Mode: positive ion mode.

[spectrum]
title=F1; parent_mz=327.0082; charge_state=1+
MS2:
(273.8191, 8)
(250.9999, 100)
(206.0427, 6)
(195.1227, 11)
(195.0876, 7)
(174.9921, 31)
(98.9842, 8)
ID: Tentative composition C9H19Cl3O4P+. The call may need more than this one scan. It comes off at 2.2 min.
Candidates for C9H18Cl3O4P [M+H]+, with the chance of each: Tris(1-chloro-2-propyl)phosphate, CC(CCl)OP(=O)(OC(C)CCl)OC(C)CCl (21%); something else (79%)

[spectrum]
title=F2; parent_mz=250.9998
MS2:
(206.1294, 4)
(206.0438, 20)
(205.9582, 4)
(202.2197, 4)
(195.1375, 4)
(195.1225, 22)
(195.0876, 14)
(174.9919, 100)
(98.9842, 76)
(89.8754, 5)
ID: Tentative composition C6H14Cl2O4P+. It comes off at 2.3 min.
Candidates for C6H13Cl2O4P [M+H]+, with the chance of each: Bis-(1-chloro-2-propyl) phosphate, CC(CCl)OP(=O)(O)OC(C)CCl (32%); something else (68%)

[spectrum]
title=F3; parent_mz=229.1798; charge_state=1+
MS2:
(211.1328, 18)
(206.0297, 18)
(195.1379, 6) C12H19O2+
(195.1225, 9)
(195.0876, 14)
(193.1221, 5)
(186.9556, 5)
(173.1172, 100) C9H17O3+
(169.0863, 7)
(155.1067, 80) C9H15O2+
(137.0963, 20)
(119.0856, 14) C9H11+
(109.1013, 83) C8H13+
(95.0856, 6) C7H11+
(89.8769, 4)
(67.0543, 10) C5H7+
ID: Tentative composition C13H25O3+. It comes off at 10.8 min.

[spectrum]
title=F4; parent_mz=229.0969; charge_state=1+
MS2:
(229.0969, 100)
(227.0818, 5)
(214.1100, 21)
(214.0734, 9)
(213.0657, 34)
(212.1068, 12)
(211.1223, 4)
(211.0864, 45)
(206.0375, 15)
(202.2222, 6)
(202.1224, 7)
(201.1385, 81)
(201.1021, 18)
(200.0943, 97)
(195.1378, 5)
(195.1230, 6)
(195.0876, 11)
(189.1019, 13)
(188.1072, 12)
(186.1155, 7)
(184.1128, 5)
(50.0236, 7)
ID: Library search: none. Formula: undetermined. Precursor loses H2O to 211.0864, CO to 201.1021. It comes off at 11.5 min.

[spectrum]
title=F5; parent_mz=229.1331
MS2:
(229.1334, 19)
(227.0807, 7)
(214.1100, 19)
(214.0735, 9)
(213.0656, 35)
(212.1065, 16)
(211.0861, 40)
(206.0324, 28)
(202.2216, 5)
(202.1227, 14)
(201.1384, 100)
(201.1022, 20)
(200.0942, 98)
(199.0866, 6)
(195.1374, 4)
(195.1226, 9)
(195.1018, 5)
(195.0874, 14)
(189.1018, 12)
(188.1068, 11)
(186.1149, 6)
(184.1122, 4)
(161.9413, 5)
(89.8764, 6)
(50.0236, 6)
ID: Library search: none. Formula: undetermined. Precursor loses NH3 to 212.1065, HCN to 202.1227, CO to 201.1384, C2H4 to 201.1022. It comes off at 11.6 min.

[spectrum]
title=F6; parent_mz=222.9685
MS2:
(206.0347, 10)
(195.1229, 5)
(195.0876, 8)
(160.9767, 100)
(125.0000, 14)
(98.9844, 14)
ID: The ion is C4H10Cl2O4P+. Possibly formed in the source. It comes off at 12.2 min.

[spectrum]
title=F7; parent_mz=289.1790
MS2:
(284.0788, 8)
(273.8183, 9)
(273.0527, 6)
(272.7599, 7)
(272.3336, 6)
(272.2430, 5)
(272.0747, 8)
(272.0261, 5)
(271.7224, 6)
(271.1691, 100) C18H23O2+
(253.1599, 11)
(253.0251, 6)
(247.1689, 12) C16H23O2+
(243.1738, 6) C17H23O+
(233.1174, 34) C14H17O3+
(231.1383, 15) C15H19O2+
(229.1590, 14) C16H21O+
(215.1068, 12) C14H15O2+
(213.1273, 7) C15H17O+
(207.1365, 6)
(206.1259, 6)
(206.0404, 34)
(205.1223, 20) C13H17O2+
(202.2236, 5)
(199.9222, 8)
(195.1382, 19) C12H19O2+
(195.1223, 15)
(195.1019, 8)
(195.0876, 27)
(194.9749, 5)
(189.1281, 6) C13H17O+
(179.1067, 32) C11H15O2+
(151.0753, 9) C9H11O2+
(135.0806, 15) C9H11O+
(119.0856, 12) C9H11+
(89.8772, 7)
ID: Tentative composition C18H25O3+. This scan alone may not settle the call. It comes off at 12.2 min.

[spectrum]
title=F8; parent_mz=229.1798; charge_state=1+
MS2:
(211.1326, 31)
(211.0968, 5)
(206.0320, 29)
(205.9462, 5)
(202.2210, 8)
(199.9398, 5)
(195.1379, 11) C12H19O2+
(195.1233, 6)
(195.0876, 22)
(193.1224, 10)
(186.9558, 10)
(173.1171, 100) C9H17O3+
(169.1216, 6) C10H17O2+
(169.0857, 12)
(155.1065, 93) C9H15O2+
(137.0960, 25)
(119.0854, 11) C9H11+
(111.0804, 7) C7H11O+
(109.1011, 84) C8H13+
(89.8758, 6)
(67.0542, 10) C5H7+
ID: Tentative composition C13H25O3+. It comes off at 14.2 min.

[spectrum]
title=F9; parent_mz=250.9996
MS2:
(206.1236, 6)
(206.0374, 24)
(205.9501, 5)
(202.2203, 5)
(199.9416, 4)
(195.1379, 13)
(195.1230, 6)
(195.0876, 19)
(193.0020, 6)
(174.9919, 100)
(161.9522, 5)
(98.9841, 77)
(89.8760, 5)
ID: Tentative composition C6H14Cl2O4P+. It comes off at 14.3 min.
Candidates for C6H13Cl2O4P [M+H]+, with the chance of each: Bis-(1-chloro-2-propyl) phosphate, CC(CCl)OP(=O)(O)OC(C)CCl (32%); something else (68%)

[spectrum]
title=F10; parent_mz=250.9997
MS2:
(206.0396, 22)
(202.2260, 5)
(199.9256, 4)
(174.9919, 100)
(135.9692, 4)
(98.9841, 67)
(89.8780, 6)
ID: Tentative composition C6H14Cl2O4P+. It comes off at 16.0 min.
Candidates for C6H13Cl2O4P [M+H]+, with the chance of each: Bis-(1-chloro-2-propyl) phosphate, CC(CCl)OP(=O)(O)OC(C)CCl (32%); something else (68%)

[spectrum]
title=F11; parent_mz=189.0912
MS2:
(183.0267, 6)
(161.9493, 8)
(161.0963, 100) C11H13O+
(159.8545, 8)
(156.8644, 6)
(144.8134, 6)
(144.8114, 6)
(143.0852, 10) C11H11+
(133.8421, 8)
(119.0853, 7) C9H11+
(89.8756, 11)
(83.0494, 8) C5H7O+
(74.9353, 6)
(59.9502, 5)
(56.0414, 6)
(56.0378, 7)
ID: C12H13O2+; most likely C12H12O2 as [M+H]+. No structure assigned. It comes off at 16.5 min.

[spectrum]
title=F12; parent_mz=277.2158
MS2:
(273.8190, 54)
(266.0588, 7)
(264.1042, 7)
(259.2054, 46) C18H27O+
(245.7674, 6)
(241.1950, 9) C18H25+
(222.0692, 5)
(221.1535, 26) C14H21O2+
(220.8872, 6)
(215.9768, 6)
(207.1377, 12) C13H19O2+
(206.8071, 5)
(206.1253, 8)
(206.0394, 45)
(202.2217, 13)
(199.9558, 6)
(199.9472, 5)
(165.1273, 100) C11H17O+
(161.1322, 9) C12H17+
(159.1165, 8) C12H15+
(151.1117, 23) C10H15O+
(151.0966, 20)
(148.0336, 5)
(146.0455, 6)
(123.9912, 6)
(113.1481, 5)
(109.1010, 6) C8H13+
(105.9896, 5)
(89.8766, 10)
(89.0381, 5) C7H5+
(83.0490, 9) C5H7O+
ID: Tentative composition C18H29O2+. It comes off at 21.3 min.

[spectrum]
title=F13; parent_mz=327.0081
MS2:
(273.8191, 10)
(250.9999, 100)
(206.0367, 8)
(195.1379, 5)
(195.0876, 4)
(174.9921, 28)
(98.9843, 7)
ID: Tentative composition C9H19Cl3O4P+. The call may need more than this one scan. It comes off at 21.6 min.
Candidates for C9H18Cl3O4P [M+H]+, with the chance of each: Tris(1-chloro-2-propyl)phosphate, CC(CCl)OP(=O)(OC(C)CCl)OC(C)CCl (21%); something else (79%)

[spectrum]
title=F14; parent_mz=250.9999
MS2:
(206.0378, 28)
(205.9523, 6)
(202.2234, 6)
(199.9460, 6)
(174.9921, 100)
(98.9842, 64)
(89.8770, 5)
(83.0493, 6) C5H7O+
ID: Tentative composition C6H14Cl2O4P+. It comes off at 21.6 min.
Candidates for C6H13Cl2O4P [M+H]+, with the chance of each: Bis-(1-chloro-2-propyl) phosphate, CC(CCl)OP(=O)(O)OC(C)CCl (32%); something else (68%)

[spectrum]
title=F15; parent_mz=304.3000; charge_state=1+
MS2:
(273.8184, 11)
(213.2400, 14)
(212.2367, 100) C14H30N+
(206.0445, 8)
(195.1378, 4)
ID: The ion is C21H38N+. Class: Benzene and substituted derivatives. This scan alone may not settle the call. It comes off at 22.2 min.

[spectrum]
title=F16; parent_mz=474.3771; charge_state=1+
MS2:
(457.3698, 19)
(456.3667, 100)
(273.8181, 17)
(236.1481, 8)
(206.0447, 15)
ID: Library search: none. Tentative formulas, best first: C30H52NOS+, score 0.12. Precursor loses H2O to 456.3667. It comes off at 32.2 min.

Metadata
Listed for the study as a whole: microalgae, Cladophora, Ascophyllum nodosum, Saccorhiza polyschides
MS platform: LTQ Orbitrap
Extract: ethyl acetate
Strain: CCAP 1070-2
Material: microalgal culture extract
Study: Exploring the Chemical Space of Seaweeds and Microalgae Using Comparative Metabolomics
